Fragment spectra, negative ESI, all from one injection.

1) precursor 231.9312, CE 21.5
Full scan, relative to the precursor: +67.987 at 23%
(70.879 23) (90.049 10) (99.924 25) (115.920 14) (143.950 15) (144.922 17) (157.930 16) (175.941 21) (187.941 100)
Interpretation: Reads as inorganic or metal-containing ion. Estimated probability 0.80. RT = 988 s

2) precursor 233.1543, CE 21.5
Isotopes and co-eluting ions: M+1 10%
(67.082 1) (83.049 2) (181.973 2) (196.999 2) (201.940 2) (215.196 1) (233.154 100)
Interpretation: Reads as inorganic or metal-containing ion. A better scan would help confirm this. Estimated probability 0.78. RT = 988 s

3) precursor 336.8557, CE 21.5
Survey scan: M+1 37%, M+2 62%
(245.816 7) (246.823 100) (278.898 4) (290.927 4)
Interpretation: Reads as inorganic or metal-containing ion. A better scan would help confirm this. Estimated probability 0.78. RT = 989 s

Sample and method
Organism or sample type: Solanum lycopersicum
Mass spectrometer: Thermo Q Exactive Plus Orbitrap
Method: C30 reversed phase, negative mode
Treatment: hypoxia (48 h waterlogging)
Extract: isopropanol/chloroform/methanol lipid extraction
Material: roots
Strain: Moneymaker
Sample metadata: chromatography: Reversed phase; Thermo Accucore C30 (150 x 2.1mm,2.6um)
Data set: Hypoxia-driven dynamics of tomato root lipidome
